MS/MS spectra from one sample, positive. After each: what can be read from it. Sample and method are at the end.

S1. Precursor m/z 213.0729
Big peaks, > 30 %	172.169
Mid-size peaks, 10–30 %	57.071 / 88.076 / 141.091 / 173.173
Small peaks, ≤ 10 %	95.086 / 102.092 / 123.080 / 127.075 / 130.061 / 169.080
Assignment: Fragments with one fitting formula: 57.071 C4H9+. Eluted at 15.0 min.

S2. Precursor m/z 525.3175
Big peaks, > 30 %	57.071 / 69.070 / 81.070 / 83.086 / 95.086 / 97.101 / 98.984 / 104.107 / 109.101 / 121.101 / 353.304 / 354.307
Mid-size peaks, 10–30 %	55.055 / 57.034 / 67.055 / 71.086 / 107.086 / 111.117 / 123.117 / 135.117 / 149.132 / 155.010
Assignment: Fragments with one fitting formula: 149.132 C11H17+, 135.117 C10H15+, 123.117 C9H15+, 121.101 C9H13+, 111.117 C8H15+, 109.101 C8H13+, 107.086 C8H11+, 104.107 C5H14NO+, 97.101 C7H13+, 95.086 C7H11+, 83.086 C6H11+, 81.070 C6H9+, 71.086 C5H11+, 69.070 C5H9+, 67.055 C5H7+, 57.071 C4H9+, 57.034 C3H5O+, 55.055 C4H7+. Often a marker: 104.107 (choline); isomers are possible. Eluted at 15.1 min.

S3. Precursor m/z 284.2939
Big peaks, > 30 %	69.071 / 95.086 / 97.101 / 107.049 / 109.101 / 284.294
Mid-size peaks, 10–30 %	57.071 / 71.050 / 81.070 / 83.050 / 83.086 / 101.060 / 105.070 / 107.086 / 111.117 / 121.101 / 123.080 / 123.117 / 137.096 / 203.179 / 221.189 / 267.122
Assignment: Fragments with one fitting formula: 111.117 C8H15+, 97.101 C7H13+, 83.086 C6H11+, 83.050 C5H7O+, 81.070 C6H9+, 71.050 C4H7O+, 69.071 C5H9+, 57.071 C4H9+. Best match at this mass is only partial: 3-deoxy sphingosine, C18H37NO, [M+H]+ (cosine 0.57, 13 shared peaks). Eluted at 15.1 min.

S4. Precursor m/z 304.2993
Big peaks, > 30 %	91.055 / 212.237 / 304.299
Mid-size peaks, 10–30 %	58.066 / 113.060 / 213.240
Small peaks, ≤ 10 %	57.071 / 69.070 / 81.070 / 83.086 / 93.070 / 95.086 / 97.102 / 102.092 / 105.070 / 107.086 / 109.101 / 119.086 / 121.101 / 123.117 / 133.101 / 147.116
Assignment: Fragments with one fitting formula: 109.101 C8H13+, 105.070 C8H9+, 95.086 C7H11+, 91.055 C7H7+, 81.070 C6H9+, 69.070 C5H9+, 58.066 C3H8N+. Often a marker: 91.055 (benzyl or tropylium); isomers are possible. Eluted at 15.1 min.

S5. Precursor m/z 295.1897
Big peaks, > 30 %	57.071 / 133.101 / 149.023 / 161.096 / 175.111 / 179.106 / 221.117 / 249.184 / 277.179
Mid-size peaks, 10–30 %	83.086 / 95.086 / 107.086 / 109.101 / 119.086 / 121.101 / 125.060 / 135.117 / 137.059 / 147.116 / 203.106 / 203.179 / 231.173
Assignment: Fragments with one fitting formula: 135.117 C10H15+, 133.101 C10H13+, 121.101 C9H13+, 119.086 C9H11+, 109.101 C8H13+, 107.086 C8H11+, 95.086 C7H11+, 83.086 C6H11+, 57.071 C4H9+. Eluted at 15.1 min.

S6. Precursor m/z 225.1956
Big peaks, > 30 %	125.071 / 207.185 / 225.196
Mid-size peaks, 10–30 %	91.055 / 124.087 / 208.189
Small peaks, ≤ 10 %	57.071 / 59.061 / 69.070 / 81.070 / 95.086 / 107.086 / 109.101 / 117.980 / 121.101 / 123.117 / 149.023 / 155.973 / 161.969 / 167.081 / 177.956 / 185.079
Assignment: Fragments with one fitting formula: 109.101 C8H13+, 95.086 C7H11+, 59.061 C2H7N2+. Eluted at 15.1 min.

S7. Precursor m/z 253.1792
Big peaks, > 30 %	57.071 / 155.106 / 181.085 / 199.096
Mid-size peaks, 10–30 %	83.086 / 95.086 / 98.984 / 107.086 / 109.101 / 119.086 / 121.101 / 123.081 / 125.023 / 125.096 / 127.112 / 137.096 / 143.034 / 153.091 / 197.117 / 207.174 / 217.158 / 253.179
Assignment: Fragments with one fitting formula: 125.023 C6H5O3+, 123.081 C8H11O+, 121.101 C9H13+, 119.086 C9H11+, 109.101 C8H13+, 107.086 C8H11+, 95.086 C7H11+, 83.086 C6H11+, 57.071 C4H9+. Eluted at 15.2 min.

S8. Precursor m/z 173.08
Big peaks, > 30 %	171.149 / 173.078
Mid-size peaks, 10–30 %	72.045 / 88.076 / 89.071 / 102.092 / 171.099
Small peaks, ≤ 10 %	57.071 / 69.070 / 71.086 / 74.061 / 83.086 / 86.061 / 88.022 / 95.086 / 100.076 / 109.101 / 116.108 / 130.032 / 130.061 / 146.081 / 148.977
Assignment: Fragments with one fitting formula: 95.086 C7H11+, 83.086 C6H11+, 69.070 C5H9+, 57.071 C4H9+. Eluted at 15.2 min.

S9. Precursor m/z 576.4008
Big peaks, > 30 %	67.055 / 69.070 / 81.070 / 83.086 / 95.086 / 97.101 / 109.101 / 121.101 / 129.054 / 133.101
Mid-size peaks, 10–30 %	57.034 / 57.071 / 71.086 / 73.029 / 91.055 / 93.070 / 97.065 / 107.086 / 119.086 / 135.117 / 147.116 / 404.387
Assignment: Fragments with one fitting formula: 135.117 C10H15+, 133.101 C10H13+, 121.101 C9H13+, 119.086 C9H11+, 109.101 C8H13+, 107.086 C8H11+, 97.101 C7H13+, 97.065 C6H9O+, 95.086 C7H11+, 93.070 C7H9+, 91.055 C7H7+, 83.086 C6H11+, 81.070 C6H9+, 73.029 C3H5O2+, 71.086 C5H11+, 69.070 C5H9+, 67.055 C5H7+, 57.071 C4H9+, 57.034 C3H5O+. Often a marker: 91.055 (benzyl or tropylium); isomers are possible. Eluted at 15.2 min.

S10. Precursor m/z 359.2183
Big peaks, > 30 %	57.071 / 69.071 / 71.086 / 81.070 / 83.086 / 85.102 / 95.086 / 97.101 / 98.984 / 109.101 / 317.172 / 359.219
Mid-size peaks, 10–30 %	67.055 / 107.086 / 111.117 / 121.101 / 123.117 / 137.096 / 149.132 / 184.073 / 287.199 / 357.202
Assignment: Fragments with one fitting formula: 149.132 C11H17+, 123.117 C9H15+, 121.101 C9H13+, 111.117 C8H15+, 109.101 C8H13+, 107.086 C8H11+, 97.101 C7H13+, 95.086 C7H11+, 85.102 C6H13+, 83.086 C6H11+, 81.070 C6H9+, 71.086 C5H11+, 69.071 C5H9+, 67.055 C5H7+, 57.071 C4H9+. Eluted at 15.2 min.

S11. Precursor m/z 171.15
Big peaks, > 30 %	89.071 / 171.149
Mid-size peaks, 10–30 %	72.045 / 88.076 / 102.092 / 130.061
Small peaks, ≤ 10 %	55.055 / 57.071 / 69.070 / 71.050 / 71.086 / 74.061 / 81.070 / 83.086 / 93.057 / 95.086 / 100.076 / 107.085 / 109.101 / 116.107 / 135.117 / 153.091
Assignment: Fragments with one fitting formula: 102.092 C5H12NO+, 89.071 C3H9N2O+, 88.076 C4H10NO+, 83.086 C6H11+, 74.061 C3H8NO+, 72.045 C3H6NO+, 69.070 C5H9+, 57.071 C4H9+. Eluted at 15.2 min.

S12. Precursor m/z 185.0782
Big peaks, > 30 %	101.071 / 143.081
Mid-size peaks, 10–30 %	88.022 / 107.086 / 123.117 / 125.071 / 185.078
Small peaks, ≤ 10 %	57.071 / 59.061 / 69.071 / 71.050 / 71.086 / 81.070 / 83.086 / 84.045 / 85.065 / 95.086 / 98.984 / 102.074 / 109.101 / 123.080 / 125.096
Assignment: Fragments with one fitting formula: 143.081 C6H11N2O2+, 83.086 C6H11+, 69.071 C5H9+, 57.071 C4H9+. Eluted at 15.2 min.

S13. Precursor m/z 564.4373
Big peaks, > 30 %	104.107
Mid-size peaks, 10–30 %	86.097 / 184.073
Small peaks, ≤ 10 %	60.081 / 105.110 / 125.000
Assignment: Fragments with one fitting formula: 104.107 C5H14NO+, 86.097 C5H12N+, 60.081 C3H10N+. Often a marker: 104.107 (choline); isomers are possible. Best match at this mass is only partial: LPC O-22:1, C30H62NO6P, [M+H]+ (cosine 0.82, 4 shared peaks). Eluted at 15.2 min.

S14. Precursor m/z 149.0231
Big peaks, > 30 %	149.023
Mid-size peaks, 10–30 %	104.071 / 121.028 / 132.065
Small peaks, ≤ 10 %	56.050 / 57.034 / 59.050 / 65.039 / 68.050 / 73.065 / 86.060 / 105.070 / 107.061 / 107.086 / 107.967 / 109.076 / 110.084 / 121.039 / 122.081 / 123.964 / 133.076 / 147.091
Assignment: Fragments with one fitting formula: 86.060 C4H8NO+, 65.039 C5H5+, 57.034 C3H5O+. Eluted at 15.2 min.

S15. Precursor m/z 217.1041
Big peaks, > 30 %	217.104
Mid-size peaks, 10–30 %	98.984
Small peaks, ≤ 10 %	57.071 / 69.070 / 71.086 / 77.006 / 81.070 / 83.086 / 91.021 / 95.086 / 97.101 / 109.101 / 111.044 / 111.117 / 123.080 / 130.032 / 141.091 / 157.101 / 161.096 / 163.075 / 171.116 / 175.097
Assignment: Fragments with one fitting formula: 157.101 C12H13+, 81.070 C6H9+, 71.086 C5H11+, 57.071 C4H9+. Eluted at 15.2 min.

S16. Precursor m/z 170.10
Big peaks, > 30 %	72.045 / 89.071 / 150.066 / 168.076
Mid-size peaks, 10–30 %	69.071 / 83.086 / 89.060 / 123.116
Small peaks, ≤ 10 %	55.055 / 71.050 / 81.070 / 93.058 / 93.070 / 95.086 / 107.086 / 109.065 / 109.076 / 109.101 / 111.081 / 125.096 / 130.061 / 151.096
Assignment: Fragments with one fitting formula: 123.116 C9H15+, 109.101 C8H13+, 107.086 C8H11+, 95.086 C7H11+, 93.070 C7H9+, 89.071 C3H9N2O+, 83.086 C6H11+, 81.070 C6H9+, 69.071 C5H9+, 55.055 C4H7+. Eluted at 15.2 min.

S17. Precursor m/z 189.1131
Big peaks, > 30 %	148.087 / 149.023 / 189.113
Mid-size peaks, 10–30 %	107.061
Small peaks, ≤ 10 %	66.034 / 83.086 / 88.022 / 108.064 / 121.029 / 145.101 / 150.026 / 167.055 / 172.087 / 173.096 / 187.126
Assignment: Fragments with one fitting formula: 148.087 C8H10N3+, 145.101 C11H13+, 107.061 C6H7N2+. Eluted at 15.2 min.

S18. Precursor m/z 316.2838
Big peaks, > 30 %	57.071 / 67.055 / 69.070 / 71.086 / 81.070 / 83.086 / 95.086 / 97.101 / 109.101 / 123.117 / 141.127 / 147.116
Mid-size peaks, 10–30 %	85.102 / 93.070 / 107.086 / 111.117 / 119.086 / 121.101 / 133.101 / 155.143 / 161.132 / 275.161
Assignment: Fragments with one fitting formula: 111.117 C8H15+, 109.101 C8H13+, 107.086 C8H11+, 97.101 C7H13+, 95.086 C7H11+, 93.070 C7H9+, 85.102 C6H13+, 83.086 C6H11+, 81.070 C6H9+, 71.086 C5H11+, 69.070 C5H9+, 67.055 C5H7+, 57.071 C4H9+. Eluted at 15.2 min.

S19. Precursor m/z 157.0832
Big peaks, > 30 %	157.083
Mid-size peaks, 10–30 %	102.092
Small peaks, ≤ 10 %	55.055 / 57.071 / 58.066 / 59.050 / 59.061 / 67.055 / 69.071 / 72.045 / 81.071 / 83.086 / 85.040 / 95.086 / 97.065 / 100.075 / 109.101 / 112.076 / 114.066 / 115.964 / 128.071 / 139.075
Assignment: Fragments with one fitting formula: 128.071 C6H10NO2+, 114.066 C4H8N3O+, 112.076 C6H10NO+, 85.040 C3H5N2O+, 59.050 C3H7O+, 57.071 C4H9+. Eluted at 15.2 min.

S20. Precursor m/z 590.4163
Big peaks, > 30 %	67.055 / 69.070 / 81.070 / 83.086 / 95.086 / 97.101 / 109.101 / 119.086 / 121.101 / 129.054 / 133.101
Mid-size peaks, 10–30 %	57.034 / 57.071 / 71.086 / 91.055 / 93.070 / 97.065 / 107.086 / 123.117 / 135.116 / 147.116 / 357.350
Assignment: Fragments with one fitting formula: 135.116 C10H15+, 133.101 C10H13+, 123.117 C9H15+, 121.101 C9H13+, 119.086 C9H11+, 109.101 C8H13+, 107.086 C8H11+, 97.101 C7H13+, 97.065 C6H9O+, 95.086 C7H11+, 93.070 C7H9+, 91.055 C7H7+, 83.086 C6H11+, 81.070 C6H9+, 71.086 C5H11+, 69.070 C5H9+, 67.055 C5H7+, 57.071 C4H9+, 57.034 C3H5O+. Often a marker: 91.055 (benzyl or tropylium); isomers are possible. Eluted at 15.2 min.

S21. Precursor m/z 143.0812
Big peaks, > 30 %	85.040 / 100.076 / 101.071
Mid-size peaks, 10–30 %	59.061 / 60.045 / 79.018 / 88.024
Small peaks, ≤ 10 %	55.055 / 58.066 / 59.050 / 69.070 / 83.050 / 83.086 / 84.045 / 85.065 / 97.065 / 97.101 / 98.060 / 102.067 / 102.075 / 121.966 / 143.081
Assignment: Fragments with one fitting formula: 101.071 C4H9N2O+, 100.076 C5H10NO+, 85.040 C3H5N2O+, 84.045 C4H6NO+, 60.045 C2H6NO+, 59.061 C2H7N2+. Eluted at 15.3 min.

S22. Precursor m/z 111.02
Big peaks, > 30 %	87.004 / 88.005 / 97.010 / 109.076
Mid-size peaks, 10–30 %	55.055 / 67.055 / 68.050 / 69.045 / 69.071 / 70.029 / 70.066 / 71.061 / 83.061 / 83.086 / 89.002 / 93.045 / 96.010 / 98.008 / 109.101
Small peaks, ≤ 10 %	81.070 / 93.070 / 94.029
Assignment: No annotation. Eluted at 15.3 min.

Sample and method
Species: Nostoc punctiforme
Mass spectrometer: Q Exactive
Preparation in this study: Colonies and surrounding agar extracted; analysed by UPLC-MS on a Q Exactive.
Extract: colony and surrounding agar
Strain: ATCC 29133 (PCC 73102)
Genotype: wild type
Medium: BG110 agar (no nitrogen)
Project: Nostoc punctiforme ATCC 29133
Repository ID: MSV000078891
